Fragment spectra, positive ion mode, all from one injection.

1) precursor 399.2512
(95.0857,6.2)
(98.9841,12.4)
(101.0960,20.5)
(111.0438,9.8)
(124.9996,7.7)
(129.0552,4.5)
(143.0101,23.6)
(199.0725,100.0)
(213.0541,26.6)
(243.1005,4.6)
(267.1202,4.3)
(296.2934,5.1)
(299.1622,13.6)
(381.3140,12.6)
Likely Tri(butoxyethyl)phosphate, CCCCOCCOP(=O)(OCCOCCCC)OCCOCCCC or a close isomer (C18H39O7P, [M+H]+). tR 85.2 min.
Peak assignments: 95.0857 = C7H11+; 98.9841 = H4O4P+; 101.0960 = C6H13O+; 111.0438 = C6H7O2+; 124.9996 = C2H6O4P+; 129.0552 = C6H9O3+; 143.0101 = C2H8O5P+; 199.0725 = C6H16O5P+; 243.1005 = C8H20O6P+; 299.1622 = C12H28O6P+
Structure candidates for C18H39O7P [M+H]+, most likely first: Tri(butoxyethyl)phosphate, CCCCOCCOP(=O)(OCCOCCCC)OCCOCCCC, p=0.41; something else, p=0.59

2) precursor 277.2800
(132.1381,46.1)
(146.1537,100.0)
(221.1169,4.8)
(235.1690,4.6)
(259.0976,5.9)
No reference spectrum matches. Formula: undetermined. tR 85.4 min.

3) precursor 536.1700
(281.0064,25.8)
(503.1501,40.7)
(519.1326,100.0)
Likely siloxane background ion. This scan alone may not settle the call. tR 85.5 min.

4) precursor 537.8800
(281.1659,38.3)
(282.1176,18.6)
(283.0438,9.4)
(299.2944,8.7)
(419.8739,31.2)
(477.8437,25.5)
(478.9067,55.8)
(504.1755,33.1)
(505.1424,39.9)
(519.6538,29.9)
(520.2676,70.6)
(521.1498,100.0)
Likely inorganic or metal-containing ion. This scan alone may not settle the call. tR 85.6 min.

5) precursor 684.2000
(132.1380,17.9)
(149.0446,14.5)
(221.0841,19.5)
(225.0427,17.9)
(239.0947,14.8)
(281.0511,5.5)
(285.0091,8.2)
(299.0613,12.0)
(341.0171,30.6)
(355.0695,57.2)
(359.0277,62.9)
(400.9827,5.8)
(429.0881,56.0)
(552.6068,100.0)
Likely siloxane background ion. tR 85.7 min.

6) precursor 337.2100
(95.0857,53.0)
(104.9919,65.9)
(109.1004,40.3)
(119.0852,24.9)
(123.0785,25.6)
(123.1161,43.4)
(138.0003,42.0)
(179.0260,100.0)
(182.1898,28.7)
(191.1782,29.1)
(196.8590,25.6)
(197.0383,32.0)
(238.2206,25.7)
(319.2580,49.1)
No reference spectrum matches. Formula: undetermined. Low-mass fragments fit 123.1161 C9H15+, 119.0852 C9H11+, 109.1004 C8H13+, 95.0857 C7H11+. tR 85.7 min.

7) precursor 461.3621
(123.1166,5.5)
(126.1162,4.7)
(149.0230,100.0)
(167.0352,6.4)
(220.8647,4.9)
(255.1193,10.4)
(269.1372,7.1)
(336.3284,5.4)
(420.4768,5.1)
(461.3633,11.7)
Ion formula probably C29H49O4+. The call may need more than this one scan. tR 86.1 min.
Peak assignments: 123.1166 = C9H15+; 149.0230 = C8H5O3+; 461.3633 = C29H49O4+ precursor

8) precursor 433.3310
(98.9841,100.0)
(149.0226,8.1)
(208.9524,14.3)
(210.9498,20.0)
Ion formula C27H45O4+; adduct and structure open. This scan alone may not settle the call. Much of the strong signal is not assigned to this ion. tR 86.2 min.

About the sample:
Species: Homo sapiens
MS platform: LTQ Orbitrap Velos
Study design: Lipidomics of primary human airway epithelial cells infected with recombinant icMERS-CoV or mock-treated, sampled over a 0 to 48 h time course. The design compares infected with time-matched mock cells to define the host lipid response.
Material: primary human airway epithelial cells
Treatment: icMERS-CoV infection
Time: 0 h
Method: lipidomics, positive mode, LC-MS/MS, LTQ Orbitrap Velos
Extract: MPLEx chloroform/methanol, lipid phase
Dataset: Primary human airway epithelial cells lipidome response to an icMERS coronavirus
